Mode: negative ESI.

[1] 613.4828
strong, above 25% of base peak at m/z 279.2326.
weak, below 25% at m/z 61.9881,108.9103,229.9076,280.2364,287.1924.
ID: Composition C39H65O5-; not identified further. Collision energy 27.5.

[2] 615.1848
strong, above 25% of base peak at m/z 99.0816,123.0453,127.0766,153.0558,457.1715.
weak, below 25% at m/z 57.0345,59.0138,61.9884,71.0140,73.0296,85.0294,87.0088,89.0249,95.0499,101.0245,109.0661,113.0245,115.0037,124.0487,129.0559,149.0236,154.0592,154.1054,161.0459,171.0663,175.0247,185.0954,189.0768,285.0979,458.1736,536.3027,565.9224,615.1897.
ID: Small ions: 161.0459 C6H9O5-, 153.0558 C8H9O3-, 129.0559 C6H9O3-, 127.0766 C7H11O2-, 123.0453 C7H7O2-, 99.0816 C6H11O-, 71.0140 C3H3O2-, 59.0138 C2H3O2-, 57.0345 C3H5O-. No confident formula. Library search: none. Collision energy 27.5.

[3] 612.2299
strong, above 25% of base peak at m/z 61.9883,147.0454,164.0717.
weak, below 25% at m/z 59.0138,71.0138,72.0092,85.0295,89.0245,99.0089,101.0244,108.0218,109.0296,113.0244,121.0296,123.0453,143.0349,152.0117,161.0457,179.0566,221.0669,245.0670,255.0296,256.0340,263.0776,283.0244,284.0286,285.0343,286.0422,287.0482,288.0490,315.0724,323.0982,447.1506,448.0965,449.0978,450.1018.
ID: Ion formula probably C28H38NO14-. Estimated probability 0.81. Collision energy 27.5.
Assigned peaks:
  m/z 59.0138 C2H3O2-
  m/z 71.0138 C3H3O2-
  m/z 72.0092 C2H2NO2-
  m/z 85.0295 C4H5O2-
  m/z 89.0245 C3H5O3-
  m/z 101.0244 C4H5O3-
  m/z 109.0296 C6H5O2-
  m/z 113.0244 C5H5O3-
  m/z 121.0296 C7H5O2-
  m/z 123.0453 C7H7O2-
  m/z 143.0349 C6H7O4-
  m/z 147.0454 C9H7O2-
  m/z 152.0117 C7H4O4-•
  m/z 161.0457 C6H9O5-
  m/z 164.0717 C9H10NO2-
  m/z 179.0566 C6H11O6-
  m/z 221.0669 C8H13O7-
  m/z 245.0670 C10H13O7-
  m/z 263.0776 C10H15O8-
  m/z 286.0422 C7H12NO11-
  m/z 315.0724 C13H15O9-

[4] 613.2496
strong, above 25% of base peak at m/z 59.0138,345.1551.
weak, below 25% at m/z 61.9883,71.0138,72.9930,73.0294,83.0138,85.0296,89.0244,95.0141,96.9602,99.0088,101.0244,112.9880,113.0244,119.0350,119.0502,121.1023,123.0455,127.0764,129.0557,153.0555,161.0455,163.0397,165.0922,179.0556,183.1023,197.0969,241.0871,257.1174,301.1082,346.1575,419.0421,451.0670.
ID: Composition C29H41O14-; not identified further. Collision energy 27.5.

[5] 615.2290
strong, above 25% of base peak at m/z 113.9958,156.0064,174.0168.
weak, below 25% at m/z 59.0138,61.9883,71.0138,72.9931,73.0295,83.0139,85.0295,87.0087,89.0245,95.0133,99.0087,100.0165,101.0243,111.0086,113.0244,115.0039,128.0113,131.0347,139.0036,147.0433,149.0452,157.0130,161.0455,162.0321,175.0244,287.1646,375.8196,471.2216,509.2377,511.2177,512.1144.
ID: Ion formula probably C28H39O15-. Estimated probability 0.77. Collision energy 27.5.
Assigned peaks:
  m/z 59.0138 C2H3O2-
  m/z 71.0138 C3H3O2-
  m/z 73.0295 C3H5O2-
  m/z 83.0139 C4H3O2-
  m/z 87.0087 C3H3O3-
  m/z 101.0243 C4H5O3-
  m/z 111.0086 C5H3O3-
  m/z 113.9958 C4H2O4-•
  m/z 115.0039 C4H3O4-
  m/z 156.0064 C6H4O5-•
  m/z 174.0168 C6H6O6-•
  m/z 175.0244 C6H7O6-

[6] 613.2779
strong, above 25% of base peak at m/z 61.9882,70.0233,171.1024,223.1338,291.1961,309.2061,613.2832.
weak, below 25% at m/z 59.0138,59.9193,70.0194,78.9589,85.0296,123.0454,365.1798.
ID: Small ions: 123.0454 C7H7O2-, 85.0296 C4H5O2-, 59.0138 C2H3O2-. No confident formula. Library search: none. Collision energy 27.5.

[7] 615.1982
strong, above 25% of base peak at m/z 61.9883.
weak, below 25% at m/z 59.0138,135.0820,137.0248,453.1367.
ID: Formula candidates: C33H31N2O10- (score 0.31, explains 100%). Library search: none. Collision energy 27.5.

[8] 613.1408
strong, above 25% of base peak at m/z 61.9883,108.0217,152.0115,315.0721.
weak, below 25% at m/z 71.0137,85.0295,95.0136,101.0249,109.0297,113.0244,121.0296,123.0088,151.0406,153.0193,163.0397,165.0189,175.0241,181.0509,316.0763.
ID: Composition C26H29O17-; not identified further. Collision energy 27.5.

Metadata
Study organism: Bletilla striata
MS platform: Q Exactive
Data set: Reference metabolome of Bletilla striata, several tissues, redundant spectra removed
